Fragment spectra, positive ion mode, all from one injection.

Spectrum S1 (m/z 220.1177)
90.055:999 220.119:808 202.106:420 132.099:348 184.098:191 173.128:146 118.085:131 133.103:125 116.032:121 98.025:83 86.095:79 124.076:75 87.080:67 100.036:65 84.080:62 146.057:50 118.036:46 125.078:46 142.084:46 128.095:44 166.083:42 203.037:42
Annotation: Likely pantothenic acid, CC(C)(CO)C(O)C(=O)NCCC(=O)O (C9H17NO5, [M+H]+). Class: Organooxygen compounds. This scan alone may not settle the call. (p = 0.86). Elutes at 0.6 min.
Ranked candidates for C9H17NO5 [M+H]+: pantothenic acid, CC(C)(CO)C(O)C(=O)NCCC(=O)O: 86%; not listed: 14%

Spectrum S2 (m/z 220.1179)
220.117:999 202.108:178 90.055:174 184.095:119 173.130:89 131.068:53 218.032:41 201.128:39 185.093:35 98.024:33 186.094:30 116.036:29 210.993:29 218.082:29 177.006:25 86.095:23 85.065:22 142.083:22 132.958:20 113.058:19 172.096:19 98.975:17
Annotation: Fragments: 202.108 C9H16NO4+, 90.055 C3H8NO2+. [M+H]+ of C9H17NO5; a weak lead is pantothenic acid, CC(C)(CO)C(O)C(=O)NCCC(=O)O or something close to it. Elutes at 0.6 min.

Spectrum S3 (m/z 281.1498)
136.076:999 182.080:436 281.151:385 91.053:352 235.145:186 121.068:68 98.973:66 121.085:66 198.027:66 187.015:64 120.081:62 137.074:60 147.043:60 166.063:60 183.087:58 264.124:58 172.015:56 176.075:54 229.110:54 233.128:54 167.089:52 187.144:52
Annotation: Likely Val-Tyr, CC(C)C(N)C(=O)NC(Cc1ccc(O)cc1)C(=O)O or a close isomer (C14H20N2O4, [M+H]+). Class: Carboxylic acids and derivatives. (p = 0.76). Elutes at 0.6 min.
Ranked candidates for C14H20N2O4 [M+H]+: Val-Tyr, CC(C)C(N)C(=O)NC(Cc1ccc(O)cc1)C(=O)O: 9%; Tyrosyl-Valine, CC(C)C(NC(=O)C(N)Cc1ccc(O)cc1)C(=O)O: 3%; not listed: 88%

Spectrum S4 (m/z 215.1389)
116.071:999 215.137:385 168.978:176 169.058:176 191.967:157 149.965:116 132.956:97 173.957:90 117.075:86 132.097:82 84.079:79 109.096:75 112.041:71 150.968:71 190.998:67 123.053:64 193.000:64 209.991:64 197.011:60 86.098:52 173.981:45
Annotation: Likely formula C10H18N2O3 ([M+H]+, ion C10H19N2O3+). (p = 0.83). Elutes at 0.6 min.
Ranked candidates for C10H18N2O3 [M+H]+: Valylproline, CC(C)C(N)C(=O)N1CCCC1C(=O)O: 13%; not listed: 87%

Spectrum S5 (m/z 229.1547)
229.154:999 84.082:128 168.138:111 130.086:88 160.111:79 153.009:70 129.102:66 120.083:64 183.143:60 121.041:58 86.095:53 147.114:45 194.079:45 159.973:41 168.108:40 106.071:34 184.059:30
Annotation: Assigned ions: 168.138 C10H18NO+, 130.086 C6H12NO2+, 129.102 C6H13N2O+. Ion formula probably C11H21N2O3+. Elutes at 0.6 min.

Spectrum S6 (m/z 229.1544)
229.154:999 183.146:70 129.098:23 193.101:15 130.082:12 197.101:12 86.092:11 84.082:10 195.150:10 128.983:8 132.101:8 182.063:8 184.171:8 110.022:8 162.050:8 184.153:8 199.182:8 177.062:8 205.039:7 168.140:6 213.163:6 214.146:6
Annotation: Ion formula probably C11H21N2O3+. This scan alone may not settle the call. Elutes at 0.7 min.

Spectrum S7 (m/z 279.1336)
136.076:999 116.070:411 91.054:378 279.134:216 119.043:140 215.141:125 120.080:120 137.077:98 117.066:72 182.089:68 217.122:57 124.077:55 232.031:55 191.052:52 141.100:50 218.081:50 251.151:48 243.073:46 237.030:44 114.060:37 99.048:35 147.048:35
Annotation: Likely tyrosyl-proline, NC(Cc1ccc(O)cc1)C(=O)N1CCCC1C(=O)O or a close isomer (C14H18N2O4, [M+H]+). Class: Carboxylic acids and derivatives. (p = 0.89). Elutes at 0.7 min.
Ranked candidates for C14H18N2O4 [M+H]+: tyrosyl-proline, NC(Cc1ccc(O)cc1)C(=O)N1CCCC1C(=O)O: 89%; not listed: 11%

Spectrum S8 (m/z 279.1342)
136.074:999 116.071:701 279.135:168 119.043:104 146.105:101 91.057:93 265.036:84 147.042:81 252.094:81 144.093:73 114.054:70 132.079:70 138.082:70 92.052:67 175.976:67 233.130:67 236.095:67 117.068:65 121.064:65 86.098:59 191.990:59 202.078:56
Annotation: The ion is C14H19N2O4+. This scan alone may not settle the call. Elutes at 0.7 min.

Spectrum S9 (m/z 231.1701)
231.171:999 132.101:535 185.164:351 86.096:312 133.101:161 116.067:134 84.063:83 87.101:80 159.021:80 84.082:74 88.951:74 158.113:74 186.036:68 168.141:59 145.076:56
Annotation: Losses from the precursor: CH2O2 to 185.164. Likely formula C11H22N2O3 ([M+H]+, ion C11H23N2O3+). Class: Carboxylic acids and derivatives. This scan alone may not settle the call. (p = 0.92). Elutes at 0.9 min.

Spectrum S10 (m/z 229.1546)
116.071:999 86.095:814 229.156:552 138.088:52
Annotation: Main product ions: 116.071 C5H10NO2+, 86.095 C5H12N+. [M+H]+ of C11H20N2O3; a weak lead is H-Ile-Pro-OH, CCC(C)C(N)C(=O)N1CCCC1C(=O)O or something close to it. Class: Carboxylic acids and derivatives. (p = 0.53). Elutes at 0.9 min.
Ranked candidates for C11H20N2O3 [M+H]+: H-Ile-Pro-OH, CCC(C)C(N)C(=O)N1CCCC1C(=O)O: 38%; Leucylproline, CC(C)CC(N)C(=O)N1CCCC1C(=O)O: 17%; not listed: 45%

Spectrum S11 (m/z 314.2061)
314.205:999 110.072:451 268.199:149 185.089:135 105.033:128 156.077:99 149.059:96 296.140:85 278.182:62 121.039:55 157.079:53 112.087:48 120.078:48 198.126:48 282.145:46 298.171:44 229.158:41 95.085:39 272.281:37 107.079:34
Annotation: Ion formula probably C15H28N3O4+. The call may need more than this one scan. (p = 0.59). Elutes at 1.1 min.

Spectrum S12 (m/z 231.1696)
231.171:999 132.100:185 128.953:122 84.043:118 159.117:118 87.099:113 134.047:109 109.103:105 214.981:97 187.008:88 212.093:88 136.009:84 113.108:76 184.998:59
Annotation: Ion formula probably C11H23N2O3+. This scan alone may not settle the call. Elutes at 1.1 min.

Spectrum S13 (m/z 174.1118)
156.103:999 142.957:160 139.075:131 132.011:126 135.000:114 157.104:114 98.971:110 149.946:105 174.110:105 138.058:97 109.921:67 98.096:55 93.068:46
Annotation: Losses from the precursor: H2O + NH3 to 139.075. Fragment formulas: 156.103 C8H14NO2+, 139.075 C8H11O2+, 98.096 C6H12N+. Likely formula C8H15NO3 ([M+H]+, ion C8H16NO3+). (p = 0.88). Elutes at 1.2 min.
Ranked candidates for C8H15NO3 [M+H]+: swainsonine, OC1CN2CCCC(O)C2C1O: 13%; not listed: 87%

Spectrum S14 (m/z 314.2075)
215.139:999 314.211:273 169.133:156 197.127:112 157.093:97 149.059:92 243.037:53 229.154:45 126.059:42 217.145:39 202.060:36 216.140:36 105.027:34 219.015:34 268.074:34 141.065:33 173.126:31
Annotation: Fragment formulas: 215.139 C10H19N2O3+, 169.133 C9H17N2O+. [M+H]+ of C15H27N3O4; a weak lead is Val-Pro-Val, CC(C)C(N)C(=O)N1CCCC1C(=O)NC(C(=O)O)C(C)C or something close to it. (p = 0.66). Elutes at 1.2 min.
Ranked candidates for C15H27N3O4 [M+H]+: Val-Pro-Val, CC(C)C(N)C(=O)N1CCCC1C(=O)NC(C(=O)O)C(C)C: 66%; not listed: 34%

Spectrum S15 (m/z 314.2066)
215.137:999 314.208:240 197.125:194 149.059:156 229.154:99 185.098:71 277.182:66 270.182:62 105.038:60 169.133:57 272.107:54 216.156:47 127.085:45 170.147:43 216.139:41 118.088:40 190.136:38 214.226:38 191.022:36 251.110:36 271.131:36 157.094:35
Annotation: Fragment formulas: 270.182 C13H24N3O3+, 229.154 C11H21N2O3+, 215.137 C10H19N2O3+, 169.133 C9H17N2O+, 149.059 C9H9O2+, 127.085 C6H11N2O+. Ion formula probably C15H28N3O4+. Class: Carboxylic acids and derivatives. (p = 0.53). Elutes at 1.3 min.
Ranked candidates for C15H27N3O4 [M+H]+: Val-Pro-Val, CC(C)C(N)C(=O)N1CCCC1C(=O)NC(C(=O)O)C(C)C: 33%; not listed: 67%

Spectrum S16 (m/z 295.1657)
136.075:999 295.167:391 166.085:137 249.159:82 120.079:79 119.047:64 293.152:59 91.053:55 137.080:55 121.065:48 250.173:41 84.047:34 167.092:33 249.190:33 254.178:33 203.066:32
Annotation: Likely formula C15H22N2O4 ([M+H]+, ion C15H23N2O4+). Class: Carboxylic acids and derivatives. This scan alone may not settle the call. (p = 0.90). Elutes at 1.4 min.
Ranked candidates for C15H22N2O4 [M+H]+: H-Tyr-Ile-OH, CCC(C)C(NC(=O)C(N)Cc1ccc(O)cc1)C(=O)O: 14%; H-Tyr-Leu-OH, CC(C)CC(NC(=O)C(N)Cc1ccc(O)cc1)C(=O)O: 6%; CCCCC(NC(=O)C(N)Cc1ccc(O)cc1)C(=O)O: 3%; not listed: 77%

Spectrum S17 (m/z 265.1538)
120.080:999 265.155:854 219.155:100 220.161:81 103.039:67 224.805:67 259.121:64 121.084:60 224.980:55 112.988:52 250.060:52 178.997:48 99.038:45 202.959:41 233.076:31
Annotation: Fragments: 120.080 C8H10N+, 103.039 C4H7O3+. Likely formula C14H20N2O3 ([M+H]+, ion C14H21N2O3+). (p = 0.75). Elutes at 1.5 min.
Ranked candidates for C14H20N2O3 [M+H]+: Phenylalanylvaline, CC(C)C(NC(=O)C(N)Cc1ccccc1)C(=O)O: 31%; not listed: 69%

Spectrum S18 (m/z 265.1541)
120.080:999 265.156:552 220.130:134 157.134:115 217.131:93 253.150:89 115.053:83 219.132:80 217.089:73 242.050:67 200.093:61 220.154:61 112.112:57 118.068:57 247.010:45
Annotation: Ion formula probably C14H21N2O3+. This scan alone may not settle the call. (p = 0.89). Elutes at 1.5 min.

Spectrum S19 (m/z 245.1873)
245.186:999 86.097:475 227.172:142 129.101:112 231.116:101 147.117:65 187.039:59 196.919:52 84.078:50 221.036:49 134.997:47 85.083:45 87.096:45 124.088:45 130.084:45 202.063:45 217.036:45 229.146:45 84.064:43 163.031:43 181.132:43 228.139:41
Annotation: Peaks explained: 147.117 C11H15+, 86.097 C5H12N+. Likely formula C12H24N2O3 ([M+H]+, ion C12H25N2O3+). Elutes at 1.6 min.

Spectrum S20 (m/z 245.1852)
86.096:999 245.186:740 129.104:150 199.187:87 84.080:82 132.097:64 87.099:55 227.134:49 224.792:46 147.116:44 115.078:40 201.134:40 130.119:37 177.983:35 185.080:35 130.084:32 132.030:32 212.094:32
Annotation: Likely formula C12H24N2O3 ([M+H]+, ion C12H25N2O3+). Class: Carboxylic acids and derivatives. This scan alone may not settle the call. (p = 0.85). Elutes at 1.6 min.
Ranked candidates for C12H24N2O3 [M+H]+: Leucylleucine, CC(C)CC(N)C(=O)NC(CC(C)C)C(=O)O: 16%; H-Leu-Ile-OH, CCC(C)C(NC(=O)C(N)CC(C)C)C(=O)O: 6%; H-Ile-Leu-OH, CCC(C)C(N)C(=O)NC(CC(C)C)C(=O)O: 3%; not listed: 75%

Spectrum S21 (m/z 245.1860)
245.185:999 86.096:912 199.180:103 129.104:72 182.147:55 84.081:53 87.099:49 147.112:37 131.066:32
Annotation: Losses from the precursor: CH2O2 to 199.180. Fragments: 199.180 C11H23N2O+, 86.096 C5H12N+, 84.081 C5H10N+. Likely H-Ile-Leu-OH, CCC(C)C(N)C(=O)NC(CC(C)C)C(=O)O or a close isomer (C12H24N2O3, [M+H]+). Class: Carboxylic acids and derivatives. (p = 0.71). Elutes at 1.7 min.
Ranked candidates for C12H24N2O3 [M+H]+: Leucylleucine, CC(C)CC(N)C(=O)NC(CC(C)C)C(=O)O: 30%; H-Leu-Ile-OH, CCC(C)C(NC(=O)C(N)CC(C)C)C(=O)O: 5%; H-Ile-Leu-OH, CCC(C)C(N)C(=O)NC(CC(C)C)C(=O)O: 4%; Isoleucylisoleucine, CCC(C)C(N)C(=O)NC(C(=O)O)C(C)CC: 3%; not listed: 58%

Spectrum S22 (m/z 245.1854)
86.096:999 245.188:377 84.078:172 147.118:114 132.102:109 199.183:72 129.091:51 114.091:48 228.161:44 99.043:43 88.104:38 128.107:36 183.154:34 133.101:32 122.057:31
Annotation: Likely formula C12H24N2O3 ([M+H]+, ion C12H25N2O3+). Class: Carboxylic acids and derivatives. This scan alone may not settle the call. (p = 0.82). Elutes at 1.7 min.
Ranked candidates for C12H24N2O3 [M+H]+: Leucylleucine, CC(C)CC(N)C(=O)NC(CC(C)C)C(=O)O: 8%; H-Leu-Ile-OH, CCC(C)C(NC(=O)C(N)CC(C)C)C(=O)O: 6%; not listed: 86%
